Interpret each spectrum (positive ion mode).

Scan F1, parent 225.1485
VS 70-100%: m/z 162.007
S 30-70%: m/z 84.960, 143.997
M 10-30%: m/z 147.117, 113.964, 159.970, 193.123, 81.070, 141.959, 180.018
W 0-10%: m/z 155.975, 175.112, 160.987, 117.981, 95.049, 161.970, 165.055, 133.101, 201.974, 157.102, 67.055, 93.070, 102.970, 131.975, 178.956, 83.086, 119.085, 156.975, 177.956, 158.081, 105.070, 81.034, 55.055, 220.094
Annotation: Ion formula C13H21O3+; adduct and structure open. A better scan would help confirm this. Some main peaks are unassigned, so the spectrum may be mixed. It comes off at 4.0 min.

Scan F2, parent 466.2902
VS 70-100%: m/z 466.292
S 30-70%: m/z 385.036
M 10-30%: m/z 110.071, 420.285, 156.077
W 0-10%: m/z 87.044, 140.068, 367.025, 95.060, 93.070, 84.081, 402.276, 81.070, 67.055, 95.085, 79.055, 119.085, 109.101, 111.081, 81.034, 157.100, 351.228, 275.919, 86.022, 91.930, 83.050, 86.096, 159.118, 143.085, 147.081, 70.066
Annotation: Mass differences fit CH2O2 to 420.285. Low-mass fragments fit 119.085 C9H11+, 111.081 C7H11O+, 109.101 C8H13+, 95.085 C7H11+, 95.060 C5H7N2+, 93.070 C7H9+, 87.044 C4H7O2+, 84.081 C5H10N+, 81.070 C6H9+, 81.034 C5H5O+, 79.055 C6H7+, 67.055 C5H7+. No confident formula. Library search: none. It comes off at 3.9 min.

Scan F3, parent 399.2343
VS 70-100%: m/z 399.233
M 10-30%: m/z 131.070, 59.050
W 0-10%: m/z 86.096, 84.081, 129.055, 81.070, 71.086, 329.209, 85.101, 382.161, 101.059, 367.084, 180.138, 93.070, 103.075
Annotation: Low-mass fragments fit 131.070 C6H11O3+, 129.055 C6H9O3+, 103.075 C5H11O2+, 93.070 C7H9+, 86.096 C5H12N+, 85.101 C6H13+, 84.081 C5H10N+, 81.070 C6H9+, 71.086 C5H11+, 59.050 C3H7O+. Commonly read as 86.096 (leucine or isoleucine immonium), 84.081 (lysine or pipecolate immonium), though other structures fit. No confident formula. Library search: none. It comes off at 3.9 min.

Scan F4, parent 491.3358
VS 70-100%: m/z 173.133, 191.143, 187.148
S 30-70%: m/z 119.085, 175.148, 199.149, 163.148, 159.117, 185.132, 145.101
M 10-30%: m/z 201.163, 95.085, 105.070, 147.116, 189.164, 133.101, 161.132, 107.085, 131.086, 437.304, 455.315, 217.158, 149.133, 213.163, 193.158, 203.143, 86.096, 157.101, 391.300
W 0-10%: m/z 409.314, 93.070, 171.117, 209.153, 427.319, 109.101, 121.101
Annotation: Mass differences fit 2 H2O to 455.315, 3 H2O to 437.304. Low-mass fragments fit 173.133 C13H17+, 171.117 C13H15+, 163.148 C12H19+, 161.132 C12H17+, 159.117 C12H15+, 157.101 C12H13+, 149.133 C11H17+, 147.116 C11H15+, 145.101 C11H13+, 133.101 C10H13+, 131.086 C10H11+, 121.101 C9H13+, 119.085 C9H11+, 109.101 C8H13+, 107.085 C8H11+, 105.070 C8H9+, 95.085 C7H11+, 93.070 C7H9+, 86.096 C5H12N+. Commonly read as 86.096 (leucine or isoleucine immonium), though other structures fit. No confident formula. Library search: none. It comes off at 3.9 min.

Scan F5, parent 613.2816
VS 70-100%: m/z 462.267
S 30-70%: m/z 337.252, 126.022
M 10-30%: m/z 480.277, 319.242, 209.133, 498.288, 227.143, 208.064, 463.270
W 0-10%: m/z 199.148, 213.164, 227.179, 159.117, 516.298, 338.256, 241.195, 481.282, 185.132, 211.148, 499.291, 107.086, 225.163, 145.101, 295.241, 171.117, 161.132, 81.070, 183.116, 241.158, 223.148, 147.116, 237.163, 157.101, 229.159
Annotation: Ion formula C26H49N2O10S2+; adduct and structure open. It comes off at 4.0 min.

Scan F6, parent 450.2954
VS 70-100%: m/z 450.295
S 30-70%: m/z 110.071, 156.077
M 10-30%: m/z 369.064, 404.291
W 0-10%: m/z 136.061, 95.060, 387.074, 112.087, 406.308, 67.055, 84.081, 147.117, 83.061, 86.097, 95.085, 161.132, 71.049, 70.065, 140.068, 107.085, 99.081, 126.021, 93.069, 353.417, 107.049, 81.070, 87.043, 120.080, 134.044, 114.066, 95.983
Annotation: Ion C24H40N3O5+, likely [M+H]+ of C24H39N3O5; structure open. A better scan would help confirm this. It comes off at 3.9 min.
Assigned peaks: 67.055 C5H7+; 84.081 C5H10N+; 95.060 C5H7N2+; 110.071 C5H8N3+; 112.087 C5H10N3+; 147.117 C11H15+; 156.077 C6H10N3O2+; 404.291 C23H38N3O3+ (loss of CH2O2); 406.308 C23H40N3O3+ (loss of CO2); 450.295 C24H40N3O5+ precursor

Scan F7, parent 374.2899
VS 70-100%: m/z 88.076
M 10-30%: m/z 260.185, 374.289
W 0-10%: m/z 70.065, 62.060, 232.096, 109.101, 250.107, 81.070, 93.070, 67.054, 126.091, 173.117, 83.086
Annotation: Ion C20H40NO5+, likely [M+H]+ of C20H39NO5; structure open. A better scan would help confirm this. It comes off at 4.0 min.
Assigned peaks: 62.060 C2H8NO+; 70.065 C4H8N+; 88.076 C4H10NO+; 109.101 C8H13+; 260.185 C13H26NO4+; 374.289 C20H40NO5+ precursor

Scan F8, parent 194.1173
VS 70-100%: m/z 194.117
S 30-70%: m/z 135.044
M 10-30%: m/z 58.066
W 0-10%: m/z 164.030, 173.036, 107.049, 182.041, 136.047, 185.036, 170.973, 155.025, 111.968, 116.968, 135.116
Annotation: Ion C11H16NO2+, likely [M+H]+ of C11H15NO2; structure open. A better scan would help confirm this. It comes off at 3.9 min.
Assigned peaks: 58.066 C3H8N+; 107.049 C7H7O+ (loss of C4H9NO); 135.044 C8H7O2+ (loss of C3H9N); 194.117 C11H16NO2+ precursor

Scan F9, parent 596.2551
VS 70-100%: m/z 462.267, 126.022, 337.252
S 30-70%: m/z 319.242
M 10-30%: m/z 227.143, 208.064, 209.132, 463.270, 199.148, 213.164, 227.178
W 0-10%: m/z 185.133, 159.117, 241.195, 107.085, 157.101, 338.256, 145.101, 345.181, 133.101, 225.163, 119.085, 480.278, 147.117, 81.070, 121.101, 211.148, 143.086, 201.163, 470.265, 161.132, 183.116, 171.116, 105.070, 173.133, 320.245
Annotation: Ion formula C26H46NO10S2+; adduct and structure open. Class: Steroids and steroid derivatives. It comes off at 3.9 min.
Assigned peaks: 81.070 C6H9+; 107.085 C8H11+; 119.085 C9H11+; 121.101 C9H13+; 126.022 C2H8NO3S+; 133.101 C10H13+; 143.086 C11H11+; 145.101 C11H13+; 147.117 C11H15+; 157.101 C12H13+; 159.117 C12H15+; 161.132 C12H17+; 171.116 C13H15+; 183.116 C14H15+; 185.133 C14H17+; 199.148 C15H19+; 201.163 C15H21+; 208.064 C7H14NO4S+; 209.132 C16H17+; 211.148 C16H19+; 213.164 C16H21+; 225.163 C17H21+; 227.143 C16H19O+; 241.195 C18H25+; 319.242 C24H31+; 337.252 C24H33O+

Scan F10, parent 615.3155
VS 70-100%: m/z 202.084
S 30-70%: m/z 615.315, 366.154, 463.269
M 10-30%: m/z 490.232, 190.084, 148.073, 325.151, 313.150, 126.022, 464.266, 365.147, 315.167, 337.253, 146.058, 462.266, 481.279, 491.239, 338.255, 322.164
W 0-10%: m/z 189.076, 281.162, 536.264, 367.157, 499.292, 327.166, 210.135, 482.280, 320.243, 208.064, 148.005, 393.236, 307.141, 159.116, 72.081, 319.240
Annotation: Ion C33H44N4NaO6+, likely [M+Na]+ of C33H44N4O6; structure open. This ion alone may not settle the call. It comes off at 3.9 min.
Assigned peaks: 146.058 C7H9NNaO+; 148.073 C7H11NNaO+; 190.084 C9H13NNaO2+; 202.084 C10H13NNaO2+; 313.150 C13H21N4O5+; 320.243 C16H34NO5+; 327.166 C14H23N4O5+; 337.253 C24H33O+; 393.236 C19H34N2NaO5+; 464.266 C29H35N3NaO+; 491.239 C28H36NaO6+; 615.315 C33H44N4NaO6+ precursor

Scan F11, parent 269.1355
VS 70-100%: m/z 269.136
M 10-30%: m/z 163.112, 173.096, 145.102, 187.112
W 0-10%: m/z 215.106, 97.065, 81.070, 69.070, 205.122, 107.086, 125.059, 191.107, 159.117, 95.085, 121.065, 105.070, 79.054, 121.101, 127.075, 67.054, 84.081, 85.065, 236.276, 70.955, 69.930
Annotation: Low-mass fragments fit 159.117 C12H15+, 145.102 C11H13+, 107.086 C8H11+, 105.070 C8H9+, 95.085 C7H11+, 85.065 C5H9O+, 84.081 C5H10N+, 81.070 C6H9+, 79.054 C6H7+, 69.070 C5H9+, 67.054 C5H7+. No confident formula. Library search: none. It comes off at 4.0 min.

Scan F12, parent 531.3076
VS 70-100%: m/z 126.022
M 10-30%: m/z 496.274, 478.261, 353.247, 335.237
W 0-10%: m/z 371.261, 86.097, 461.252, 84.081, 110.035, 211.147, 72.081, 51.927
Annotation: Tentative composition C26H47N2O7S+. Class: Steroids and steroid derivatives. It comes off at 4.0 min.
Assigned peaks: 72.081 C4H10N+; 84.081 C5H10N+; 86.097 C5H12N+; 126.022 C2H8NO3S+; 211.147 C16H19+; 371.261 C21H39O3S+; 478.261 C26H40NO5S+ (loss of 2 H2O + NH3); 496.274 C26H42NO6S+ (loss of H2O + NH3)
Structure candidates for C26H43NO7S [M+NH4]+, most likely first: 0.14 CC(CCC(=O)NCCS(=O)(=O)O)C1CCC2C3C(=O)C(O)C4CC(O)CCC4(C)C3CCC12C (in silico); 0.86 none of these

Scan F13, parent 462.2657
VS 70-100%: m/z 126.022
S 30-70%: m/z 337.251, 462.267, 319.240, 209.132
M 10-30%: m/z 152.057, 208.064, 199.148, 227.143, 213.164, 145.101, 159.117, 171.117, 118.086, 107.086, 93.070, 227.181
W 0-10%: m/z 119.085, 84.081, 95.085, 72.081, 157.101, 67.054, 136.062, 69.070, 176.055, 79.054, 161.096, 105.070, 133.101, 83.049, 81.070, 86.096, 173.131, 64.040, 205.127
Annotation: Tentative composition C26H40NO4S+. It comes off at 3.9 min.
Assigned peaks: 64.040 CH6NO2+; 67.054 C5H7+; 69.070 C5H9+; 72.081 C4H10N+; 79.054 C6H7+; 81.070 C6H9+; 83.049 C5H7O+; 84.081 C5H10N+; 86.096 C5H12N+; 93.070 C7H9+; 95.085 C7H11+; 105.070 C8H9+; 107.086 C8H11+; 118.086 C5H12NO2+; 119.085 C9H11+; 126.022 C2H8NO3S+; 133.101 C10H13+; 145.101 C11H13+; 157.101 C12H13+; 159.117 C12H15+; 161.096 C11H13O+; 171.117 C13H15+; 199.148 C15H19+; 205.127 C10H21O2S+; 208.064 C7H14NO4S+; 209.132 C16H17+; 213.164 C16H21+; 227.143 C16H19O+; 337.251 C24H33O+; 462.267 C26H40NO4S+ precursor

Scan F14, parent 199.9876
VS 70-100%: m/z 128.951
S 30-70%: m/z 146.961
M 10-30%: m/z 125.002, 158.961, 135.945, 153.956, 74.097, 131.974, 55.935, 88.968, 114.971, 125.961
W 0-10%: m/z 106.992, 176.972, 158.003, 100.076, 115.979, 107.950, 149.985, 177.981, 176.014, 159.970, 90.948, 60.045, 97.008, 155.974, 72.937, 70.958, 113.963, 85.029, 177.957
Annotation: Reads as inorganic or metal-containing ion. It comes off at 3.9 min.

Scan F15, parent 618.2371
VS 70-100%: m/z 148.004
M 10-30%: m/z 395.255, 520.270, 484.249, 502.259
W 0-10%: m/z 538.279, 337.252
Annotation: [M+Na]+ of C26H45NO10S2; a weak lead is 3-Sulfocholyltaurine, CC(CCC(=O)NCCS(=O)(=O)O)C1CCC2C3C(O)CC4CC(OS(=O)(=O)O)CCC4(C)C3CC(O)C12C or something close to it. It comes off at 3.9 min.
Assigned peaks: 484.249 C25H40O7S+•; 520.270 C26H43NNaO6S+ (loss of H2O4S)
Structure candidates for C26H45NO10S2 [M+Na]+, most likely first: 0.14 3-Sulfocholyltaurine, CC(CCC(=O)NCCS(=O)(=O)O)C1CCC2C3C(O)CC4CC(OS(=O)(=O)O)CCC4(C)C3CC(O)C12C; 0.09 CC(CCC(=O)NCCS(=O)(=O)O)C1CCC2C3C(OS(=O)(=O)O)CC4CC(O)CCC4(C)C3CC(O)C12C; 0.07 CC(CCC(=O)NCCS(=O)(=O)O)C1CCC2C3C(OS(=O)(=O)O)C(O)C4CC(O)CCC4(C)C3CCC12C; 0.70 none of these

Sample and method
Organism or sample type: Mus musculus
Mass spectrometer: Q Exactive
Study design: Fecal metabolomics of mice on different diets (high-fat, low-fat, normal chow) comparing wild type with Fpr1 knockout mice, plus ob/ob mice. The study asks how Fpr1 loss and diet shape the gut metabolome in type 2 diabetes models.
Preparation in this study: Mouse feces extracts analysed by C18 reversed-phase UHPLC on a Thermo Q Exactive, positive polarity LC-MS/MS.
This injection: genotype: ob/ob leptin-deficient; material: feces; medium: normal chow diet
Dataset: SEED - Fpr1
